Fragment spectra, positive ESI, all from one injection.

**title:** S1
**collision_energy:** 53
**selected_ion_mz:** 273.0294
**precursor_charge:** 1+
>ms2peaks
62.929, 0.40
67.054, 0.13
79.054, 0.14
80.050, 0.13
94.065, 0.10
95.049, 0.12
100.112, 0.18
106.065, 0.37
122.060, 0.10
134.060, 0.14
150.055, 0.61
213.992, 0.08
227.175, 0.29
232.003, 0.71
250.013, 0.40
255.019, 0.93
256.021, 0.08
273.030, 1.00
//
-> Mass differences fit H2O to 255.019. Small ions: 122.060 C7H8NO+, 106.065 C7H8N+, 95.049 C6H7O+, 94.065 C6H8N+, 80.050 C5H6N+, 67.054 C5H7+. Formula: undetermined. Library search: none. It comes off at 7.7 min.

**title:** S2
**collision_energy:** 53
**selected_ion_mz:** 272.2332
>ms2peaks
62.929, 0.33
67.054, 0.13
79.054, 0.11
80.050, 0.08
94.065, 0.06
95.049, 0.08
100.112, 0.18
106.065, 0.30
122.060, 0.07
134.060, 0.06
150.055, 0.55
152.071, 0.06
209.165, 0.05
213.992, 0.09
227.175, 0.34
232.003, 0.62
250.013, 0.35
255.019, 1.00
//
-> Mass differences fit C2H7N to 227.175. Small ions: 100.112 C6H14N+, 94.065 C6H8N+, 80.050 C5H6N+, 79.054 C6H7+, 67.054 C5H7+. Formula: undetermined. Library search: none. The spectrum may be mixed. It comes off at 7.7 min.

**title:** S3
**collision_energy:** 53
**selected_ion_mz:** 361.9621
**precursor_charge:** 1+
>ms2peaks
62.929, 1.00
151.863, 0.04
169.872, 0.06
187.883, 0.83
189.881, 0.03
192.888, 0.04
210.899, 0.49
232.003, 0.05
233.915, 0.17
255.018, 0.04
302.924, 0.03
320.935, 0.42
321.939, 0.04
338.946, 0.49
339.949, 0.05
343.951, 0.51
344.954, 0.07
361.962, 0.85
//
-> Likely inorganic or metal-containing ion. Estimated probability 0.80. It comes off at 7.7 min.

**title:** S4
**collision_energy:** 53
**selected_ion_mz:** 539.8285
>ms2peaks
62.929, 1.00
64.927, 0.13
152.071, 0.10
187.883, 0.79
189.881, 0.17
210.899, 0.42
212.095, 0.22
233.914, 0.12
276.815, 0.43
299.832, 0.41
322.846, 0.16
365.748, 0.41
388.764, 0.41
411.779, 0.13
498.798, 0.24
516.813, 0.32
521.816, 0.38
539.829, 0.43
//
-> Likely inorganic or metal-containing ion. Estimated probability 0.65. It comes off at 7.8 min.

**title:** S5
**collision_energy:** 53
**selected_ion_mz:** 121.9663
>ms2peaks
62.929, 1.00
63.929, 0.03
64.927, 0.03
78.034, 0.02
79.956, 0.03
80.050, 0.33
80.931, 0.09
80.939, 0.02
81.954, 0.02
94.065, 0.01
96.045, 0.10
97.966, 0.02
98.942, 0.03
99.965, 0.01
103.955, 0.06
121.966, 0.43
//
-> Likely inorganic or metal-containing ion. Estimated probability 0.80. It comes off at 7.8 min.

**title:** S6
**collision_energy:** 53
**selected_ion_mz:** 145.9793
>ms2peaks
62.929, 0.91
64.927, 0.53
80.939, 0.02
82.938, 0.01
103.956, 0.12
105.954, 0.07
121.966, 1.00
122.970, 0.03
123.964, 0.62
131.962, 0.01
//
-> Likely inorganic or metal-containing ion. Estimated probability 0.80. The spectrum may be mixed. It comes off at 7.8 min.

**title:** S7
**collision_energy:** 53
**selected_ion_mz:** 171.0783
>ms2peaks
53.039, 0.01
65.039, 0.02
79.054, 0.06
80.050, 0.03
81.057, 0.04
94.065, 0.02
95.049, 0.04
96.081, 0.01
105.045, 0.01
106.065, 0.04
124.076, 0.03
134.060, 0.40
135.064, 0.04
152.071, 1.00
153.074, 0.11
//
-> Small ions: 79.054 C6H7+. Formula: undetermined. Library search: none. The spectrum may be mixed. It comes off at 7.8 min.

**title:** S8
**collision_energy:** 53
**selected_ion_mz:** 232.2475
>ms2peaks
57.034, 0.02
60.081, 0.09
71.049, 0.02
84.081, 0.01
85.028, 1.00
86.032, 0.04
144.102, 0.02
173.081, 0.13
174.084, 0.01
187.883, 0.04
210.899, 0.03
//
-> Formula: undetermined. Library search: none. The spectrum may be mixed. It comes off at 7.8 min.

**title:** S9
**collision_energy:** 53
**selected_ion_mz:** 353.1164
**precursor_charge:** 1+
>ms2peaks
58.995, 0.13 "C2H3S+"
59.061, 0.10 "C2H7N2+"
70.065, 0.09 "C4H8N+"
87.026, 0.15 "C4H7S+"
91.054, 0.64 "C7H7+"
100.039, 0.16 "C4H6NO2+"
114.037, 0.24 "C5H8NS+"
128.053, 0.72 "C6H10NS+"
136.076, 0.14 "C8H10NO+"
160.043, 1.00 "C6H10NO2S+"
174.058, 0.81 "C7H12NO2S+"
175.062, 0.07
177.102, 0.11 "C10H13N2O+"
217.064, 0.12 "C8H13N2O3S+"
263.121, 0.14 "C14H19N2OS+ (C2H2O4 lost)"
309.127, 0.66 "C15H21N2O3S+ (CO2 lost)"
310.130, 0.12
353.116, 0.09 "C16H21N2O5S+ precursor"
//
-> Tentatively Benzylpenicilloic acid, CC1(C)SC(C(NC(=O)Cc2ccccc2)C(=O)O)NC1C(=O)O (C16H20N2O5S, [M+H]+). Likely class: Carboxylic acids and derivatives. Estimated probability 0.69. It comes off at 7.8 min.
Ranked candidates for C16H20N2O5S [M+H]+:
- 69% Benzylpenicilloic acid, CC1(C)SC(C(NC(=O)Cc2ccccc2)C(=O)O)NC1C(=O)O
- 7% CC1(C)C(C(=O)O)N2C(=O)C(NC(=O)Cc3ccccc3)C2[SH]1O
- 24% something else

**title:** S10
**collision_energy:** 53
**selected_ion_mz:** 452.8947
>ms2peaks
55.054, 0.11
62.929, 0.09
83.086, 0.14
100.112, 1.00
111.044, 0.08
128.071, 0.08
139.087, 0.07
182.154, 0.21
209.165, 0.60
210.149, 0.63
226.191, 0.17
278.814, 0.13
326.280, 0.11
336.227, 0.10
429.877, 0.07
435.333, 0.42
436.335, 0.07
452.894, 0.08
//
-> Small ions: 139.087 C7H11N2O+, 128.071 C6H10NO2+, 111.044 C6H7O2+, 100.112 C6H14N+, 83.086 C6H11+, 55.054 C4H7+. Formula: undetermined. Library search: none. The spectrum may be mixed. It comes off at 7.8 min.

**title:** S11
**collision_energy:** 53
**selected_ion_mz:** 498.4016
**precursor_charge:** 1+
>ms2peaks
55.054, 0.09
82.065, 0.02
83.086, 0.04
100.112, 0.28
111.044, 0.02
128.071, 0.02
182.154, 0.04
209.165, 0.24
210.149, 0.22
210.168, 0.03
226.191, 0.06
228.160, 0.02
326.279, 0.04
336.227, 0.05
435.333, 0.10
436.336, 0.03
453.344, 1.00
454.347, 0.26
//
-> Mass differences fit C2H7N to 453.344. Small ions: 100.112 C6H14N+, 55.054 C4H7+. Formula: undetermined. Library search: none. It comes off at 7.8 min.

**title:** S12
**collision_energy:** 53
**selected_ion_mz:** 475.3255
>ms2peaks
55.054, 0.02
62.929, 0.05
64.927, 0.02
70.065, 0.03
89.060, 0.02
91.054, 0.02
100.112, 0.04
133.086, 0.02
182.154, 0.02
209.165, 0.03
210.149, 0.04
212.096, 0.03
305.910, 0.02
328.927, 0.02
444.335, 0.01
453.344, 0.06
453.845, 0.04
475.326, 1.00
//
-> Small ions: 133.086 C6H13O3+, 100.112 C6H14N+, 91.054 C7H7+, 89.060 C4H9O2+, 70.065 C4H8N+, 55.054 C4H7+. Often a marker: 133.086 (polyethylene glycol unit), 91.054 (benzyl or tropylium), 89.060 (polyethylene glycol unit); isomers are possible. Formula: undetermined. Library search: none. It comes off at 7.8 min.

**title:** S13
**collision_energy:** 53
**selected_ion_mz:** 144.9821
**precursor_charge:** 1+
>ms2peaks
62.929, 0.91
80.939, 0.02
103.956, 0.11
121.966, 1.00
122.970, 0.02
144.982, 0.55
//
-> Likely inorganic or metal-containing ion. Estimated probability 0.80. It comes off at 7.8 min.

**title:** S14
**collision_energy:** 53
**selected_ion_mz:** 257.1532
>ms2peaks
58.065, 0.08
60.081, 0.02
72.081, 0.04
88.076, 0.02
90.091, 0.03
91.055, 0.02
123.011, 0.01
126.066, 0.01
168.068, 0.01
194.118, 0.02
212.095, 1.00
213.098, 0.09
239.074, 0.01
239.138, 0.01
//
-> Mass differences fit C2H7N to 212.095. Small ions: 58.065 C3H8N+. Formula: undetermined. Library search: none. It comes off at 7.9 min.

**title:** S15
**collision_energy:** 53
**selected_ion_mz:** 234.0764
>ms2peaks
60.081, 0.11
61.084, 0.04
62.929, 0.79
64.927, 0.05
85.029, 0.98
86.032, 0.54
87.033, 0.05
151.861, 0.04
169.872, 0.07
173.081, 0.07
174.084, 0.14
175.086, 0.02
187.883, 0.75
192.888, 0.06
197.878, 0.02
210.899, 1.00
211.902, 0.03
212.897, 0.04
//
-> Small ions: 85.029 C4H5O2+. Often a marker: 85.029 (the acylcarnitine marker); isomers are possible. Formula: undetermined. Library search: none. The spectrum may be mixed. It comes off at 7.9 min.

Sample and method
MS platform: Thermo Q Exactive Orbitrap
Run type: pooled QC
Method: MS/MS positive mode
This injection: material: Cultured cells; chromatography: HILIC; SeQuant ZIC-pHILIC (150 x 4.2 mm, 5 um)
Project: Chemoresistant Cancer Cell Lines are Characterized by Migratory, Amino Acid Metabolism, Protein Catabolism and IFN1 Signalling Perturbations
